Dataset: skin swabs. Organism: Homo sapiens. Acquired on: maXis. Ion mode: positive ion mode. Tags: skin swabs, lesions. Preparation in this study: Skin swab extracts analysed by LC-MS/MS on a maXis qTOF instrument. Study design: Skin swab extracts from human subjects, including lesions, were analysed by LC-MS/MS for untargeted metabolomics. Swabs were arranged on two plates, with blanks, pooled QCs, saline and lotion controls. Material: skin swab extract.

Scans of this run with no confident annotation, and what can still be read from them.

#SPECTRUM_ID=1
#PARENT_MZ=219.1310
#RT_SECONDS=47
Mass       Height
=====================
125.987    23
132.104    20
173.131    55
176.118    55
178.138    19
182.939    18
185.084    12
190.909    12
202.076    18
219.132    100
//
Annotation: Composition C9H19N2O4+; not identified further. A better scan would help confirm this. Some main peaks are unassigned, so the spectrum may be mixed.

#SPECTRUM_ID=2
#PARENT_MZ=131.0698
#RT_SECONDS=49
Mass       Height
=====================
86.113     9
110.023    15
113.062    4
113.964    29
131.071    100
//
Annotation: Composition C6H11O3+; not identified further. A better scan would help confirm this.

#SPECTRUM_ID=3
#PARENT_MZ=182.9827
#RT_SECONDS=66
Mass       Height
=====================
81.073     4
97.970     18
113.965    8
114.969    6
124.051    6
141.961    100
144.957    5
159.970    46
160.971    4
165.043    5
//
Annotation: Likely inorganic or metal-containing ion. Estimated probability 0.80.

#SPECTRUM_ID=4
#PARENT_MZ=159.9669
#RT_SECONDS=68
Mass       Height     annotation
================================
97.970     57         C3NOS+ (loss of CH2O3)
99.081     26
113.963    42         C3NO2S+ (loss of CH2O2)
115.983    8
141.917    22
141.960    100        C4NO3S+ (loss of H2O)
154.992    18
159.971    72         C4H2NO4S+ precursor
//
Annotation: Tentative composition C4H2NO4S+. Estimated probability 0.82.

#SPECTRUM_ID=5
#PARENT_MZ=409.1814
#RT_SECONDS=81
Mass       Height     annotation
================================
139.120    23
188.072    100        C11H10NO2+
189.079    22
205.063    19         C15H9O+
205.100    100        C16H13+
206.132    63
206.156    29
207.145    18
260.061    21
373.129    34
//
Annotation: Likely formula C22H24N4O4 ([M+H]+, ion C22H25N4O4+). A better scan would help confirm this. Estimated probability 0.75.

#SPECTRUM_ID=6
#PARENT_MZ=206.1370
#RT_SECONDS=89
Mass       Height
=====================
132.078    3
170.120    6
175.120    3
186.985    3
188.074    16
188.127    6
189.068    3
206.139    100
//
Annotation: Tentative composition C9H20NO4+.

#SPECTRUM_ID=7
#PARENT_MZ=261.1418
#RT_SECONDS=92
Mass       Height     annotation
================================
86.100     10
87.107     3
130.048    3
132.103    29         C6H14NO2+
156.067    3          C7H10NO3+
159.095    3
198.112    10         C10H16NO3+ (loss of CH5NO2)
199.116    3
244.118    10         C11H18NO5+ (loss of NH3)
261.145    100        C11H21N2O5+ precursor
//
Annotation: Tentatively gamma-Glutamylleucine, CC(C)CC(NC(=O)CCC(N)C(=O)O)C(=O)O or a related isomer (C11H20N2O5, [M+H]+). Class: Carboxylic acids and derivatives. A better scan would help confirm this. Estimated probability 0.58.
Possible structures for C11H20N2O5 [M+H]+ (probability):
gamma-Glu-Ile, CCC(C)C(NC(=O)CCC(N)C(=O)O)C(=O)O: 30%
gamma-Glutamylleucine, CC(C)CC(NC(=O)CCC(N)C(=O)O)C(=O)O: 26%
2-[[(4S)-4-amino-4-carboxybutanoyl]amino]hexanoic acid, CCCCC(NC(=O)CCC(N)C(=O)O)C(=O)O: 6%
not listed: 38%

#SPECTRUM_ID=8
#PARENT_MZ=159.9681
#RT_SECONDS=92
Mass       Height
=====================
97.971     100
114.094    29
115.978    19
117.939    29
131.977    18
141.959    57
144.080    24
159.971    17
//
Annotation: Likely inorganic or metal-containing ion. Estimated probability 0.80.

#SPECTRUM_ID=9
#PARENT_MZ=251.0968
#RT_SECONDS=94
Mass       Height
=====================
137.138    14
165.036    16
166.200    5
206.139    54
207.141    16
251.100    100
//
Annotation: Composition C10H16N2NaO4+; not identified further. This ion alone may not settle the call.

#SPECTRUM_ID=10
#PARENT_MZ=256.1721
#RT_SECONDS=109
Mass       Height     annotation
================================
109.104    11
177.163    21
234.013    4
239.151    100        C10H23O6+ (loss of NH3)
239.232    13
240.150    32
//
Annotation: Likely pentaethylene glycol, OCCOCCOCCOCCOCCO (C10H22O6, [M+NH4]+). A better scan would help confirm this. Estimated probability 0.76.
Possible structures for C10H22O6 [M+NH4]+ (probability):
pentaethylene glycol, OCCOCCOCCOCCOCCO: 76%
not listed: 24%

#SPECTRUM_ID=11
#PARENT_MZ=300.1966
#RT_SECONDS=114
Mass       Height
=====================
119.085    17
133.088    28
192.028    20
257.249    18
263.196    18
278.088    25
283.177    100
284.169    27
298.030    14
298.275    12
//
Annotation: Tentative composition C19H26NO2+. A better scan would help confirm this. Some main peaks are unassigned, so the spectrum may be mixed.

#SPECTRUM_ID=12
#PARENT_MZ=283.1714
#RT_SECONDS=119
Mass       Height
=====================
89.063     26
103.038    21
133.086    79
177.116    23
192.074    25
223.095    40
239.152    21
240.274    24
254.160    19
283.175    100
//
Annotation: Composition C12H27O7+; not identified further. A better scan would help confirm this.

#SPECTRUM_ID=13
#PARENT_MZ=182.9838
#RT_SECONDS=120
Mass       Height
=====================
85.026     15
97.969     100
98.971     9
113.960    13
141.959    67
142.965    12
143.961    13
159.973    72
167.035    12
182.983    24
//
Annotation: Likely inorganic or metal-containing ion. Estimated probability 0.80.

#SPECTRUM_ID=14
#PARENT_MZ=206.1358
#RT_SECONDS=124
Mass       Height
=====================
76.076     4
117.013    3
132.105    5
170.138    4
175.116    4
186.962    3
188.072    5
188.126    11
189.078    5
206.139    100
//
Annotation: Losses from the precursor: H2O to 188.126. No confident formula. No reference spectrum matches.

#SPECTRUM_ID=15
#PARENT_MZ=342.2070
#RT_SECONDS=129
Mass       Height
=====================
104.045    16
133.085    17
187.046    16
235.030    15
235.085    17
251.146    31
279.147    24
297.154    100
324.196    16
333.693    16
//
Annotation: Losses from the precursor: H2O to 324.196, C3H9NO2 to 251.146. Formula candidates: C18H32NO3S+ 0.12. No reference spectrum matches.

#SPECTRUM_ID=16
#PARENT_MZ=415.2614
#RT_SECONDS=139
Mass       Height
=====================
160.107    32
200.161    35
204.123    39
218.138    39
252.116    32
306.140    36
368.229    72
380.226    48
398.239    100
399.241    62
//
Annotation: Losses from the precursor: H2O + NH3 to 380.226. Formula candidates: C21H39N2O4S+ 0.11. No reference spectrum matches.

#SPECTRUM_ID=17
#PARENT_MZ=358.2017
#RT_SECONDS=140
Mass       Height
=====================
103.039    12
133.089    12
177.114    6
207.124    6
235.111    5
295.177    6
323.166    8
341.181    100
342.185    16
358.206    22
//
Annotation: Tentative composition C21H28NO4+. A better scan would help confirm this. Some main peaks are unassigned, so the spectrum may be mixed.

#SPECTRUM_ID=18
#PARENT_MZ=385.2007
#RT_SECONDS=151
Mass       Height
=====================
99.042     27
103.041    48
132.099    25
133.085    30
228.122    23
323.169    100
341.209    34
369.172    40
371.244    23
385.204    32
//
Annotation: Losses from the precursor: CO2 to 341.209. No confident formula. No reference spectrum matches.

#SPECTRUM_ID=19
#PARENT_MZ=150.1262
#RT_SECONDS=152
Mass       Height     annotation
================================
91.054     69         C7H7+ (loss of C3H9N)
93.071     13         C7H9+ (loss of C3H7N)
109.001    4
119.088    52
131.928    13
150.128    100        C10H16N+ precursor
//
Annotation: Composition C10H16N+; not identified further. Class: Benzene and substituted derivatives. A better scan would help confirm this. Estimated probability 0.95.

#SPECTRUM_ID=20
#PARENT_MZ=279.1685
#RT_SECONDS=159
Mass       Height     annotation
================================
86.098     9          C5H12N+
116.068    4
120.081    100        C8H10N+
121.084    16
132.101    5          C6H14NO2+
166.083    8
172.045    5
205.094    4
234.134    4
279.170    92         C15H23N2O3+ precursor
//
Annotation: Tentatively H-Phe-Leu-OH, CC(C)CC(NC(=O)C(N)Cc1ccccc1)C(=O)O or a related isomer (C15H22N2O3, [M+H]+). Class: Carboxylic acids and derivatives. Estimated probability 0.54.

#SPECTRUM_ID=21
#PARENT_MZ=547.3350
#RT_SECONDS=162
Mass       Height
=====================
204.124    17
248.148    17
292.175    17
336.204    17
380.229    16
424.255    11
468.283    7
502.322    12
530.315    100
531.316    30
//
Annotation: Tentative composition C24H51O13+. A better scan would help confirm this.

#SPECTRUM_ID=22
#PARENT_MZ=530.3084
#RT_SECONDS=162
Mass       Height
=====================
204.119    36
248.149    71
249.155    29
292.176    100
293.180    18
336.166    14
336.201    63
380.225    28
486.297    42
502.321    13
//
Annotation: No confident formula. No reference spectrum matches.

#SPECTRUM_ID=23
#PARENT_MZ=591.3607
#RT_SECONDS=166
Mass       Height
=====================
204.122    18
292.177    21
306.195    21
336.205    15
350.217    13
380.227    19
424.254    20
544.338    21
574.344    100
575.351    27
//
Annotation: Tentative composition C26H55O14+. A better scan would help confirm this. Some main peaks are unassigned, so the spectrum may be mixed.

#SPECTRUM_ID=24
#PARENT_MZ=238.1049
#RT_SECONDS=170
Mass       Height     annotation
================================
103.054    6          C8H7+
120.083    42
121.087    5
133.084    8
192.077    3
192.103    100        C11H14NO2+ (loss of CH2O2)
192.224    3
193.106    13
219.177    4
220.093    17
//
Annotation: Likely formula C12H15NO4 ([M+H]+, ion C12H16NO4+). Class: Carboxylic acids and derivatives. A better scan would help confirm this. Estimated probability 0.79.
Possible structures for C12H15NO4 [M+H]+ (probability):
N-lactoyl-phenylalanine, CC(O)C(=O)NC(Cc1ccccc1)C(=O)O: 17%
not listed: 83%

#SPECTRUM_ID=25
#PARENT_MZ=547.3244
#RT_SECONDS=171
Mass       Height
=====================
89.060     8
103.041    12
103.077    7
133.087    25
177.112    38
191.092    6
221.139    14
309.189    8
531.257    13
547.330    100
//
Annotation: Small ions: 103.077 C5H11O2+, 89.060 C4H9O2+. No confident formula. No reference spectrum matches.

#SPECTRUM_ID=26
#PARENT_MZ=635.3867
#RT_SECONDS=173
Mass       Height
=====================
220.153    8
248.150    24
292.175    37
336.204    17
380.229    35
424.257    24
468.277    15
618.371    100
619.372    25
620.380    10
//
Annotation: Tentative composition C28H59O15+. A better scan would help confirm this. Some main peaks are unassigned, so the spectrum may be mixed.

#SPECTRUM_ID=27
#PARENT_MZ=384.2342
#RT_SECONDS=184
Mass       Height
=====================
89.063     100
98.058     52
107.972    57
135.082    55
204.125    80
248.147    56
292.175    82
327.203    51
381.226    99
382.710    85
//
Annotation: Tentative composition C18H35NNaO6+. This ion alone may not settle the call. Some main peaks are unassigned, so the spectrum may be mixed.

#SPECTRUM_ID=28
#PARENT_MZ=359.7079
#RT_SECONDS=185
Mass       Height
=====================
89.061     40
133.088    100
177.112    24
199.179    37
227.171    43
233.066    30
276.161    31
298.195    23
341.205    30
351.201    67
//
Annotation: Small ions: 89.061 C4H9O2+. No confident formula. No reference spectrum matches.

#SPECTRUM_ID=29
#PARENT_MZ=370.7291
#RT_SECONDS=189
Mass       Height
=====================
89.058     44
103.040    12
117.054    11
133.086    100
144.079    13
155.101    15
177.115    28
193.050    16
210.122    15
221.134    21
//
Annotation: Small ions: 117.054 C5H9O3+, 89.058 C4H9O2+. No confident formula. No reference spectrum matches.

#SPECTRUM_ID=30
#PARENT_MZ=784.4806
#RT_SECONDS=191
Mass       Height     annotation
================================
89.060     10         C4H9O2+
133.085    26         C6H13O3+
175.102    4
177.115    6
179.122    6
222.143    3
228.120    4          C11H18NO4+
767.459    14         C34H71O18+ (loss of NH3)
768.478    6
784.489    100        C34H74NO18+ precursor
//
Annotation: Tentative composition C34H74NO18+. A better scan would help confirm this. Estimated probability 0.65.

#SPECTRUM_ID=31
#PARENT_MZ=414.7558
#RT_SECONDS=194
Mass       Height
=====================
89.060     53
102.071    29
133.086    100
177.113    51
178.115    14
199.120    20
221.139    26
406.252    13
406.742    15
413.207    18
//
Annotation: Small ions: 89.060 C4H9O2+. No confident formula. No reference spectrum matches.

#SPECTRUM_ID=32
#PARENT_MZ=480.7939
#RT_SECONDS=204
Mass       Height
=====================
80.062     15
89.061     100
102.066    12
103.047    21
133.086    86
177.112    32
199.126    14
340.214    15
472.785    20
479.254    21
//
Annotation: Small ions: 89.061 C4H9O2+. No confident formula. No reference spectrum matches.

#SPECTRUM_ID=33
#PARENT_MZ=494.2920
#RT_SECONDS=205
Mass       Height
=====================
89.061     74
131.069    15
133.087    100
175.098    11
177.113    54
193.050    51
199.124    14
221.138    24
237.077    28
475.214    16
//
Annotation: Small ions: 89.061 C4H9O2+. No confident formula. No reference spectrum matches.

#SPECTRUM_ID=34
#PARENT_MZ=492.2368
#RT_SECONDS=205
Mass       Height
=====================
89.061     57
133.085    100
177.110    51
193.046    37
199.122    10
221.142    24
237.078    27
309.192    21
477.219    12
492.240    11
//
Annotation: Small ions: 89.061 C4H9O2+. No confident formula. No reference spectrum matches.
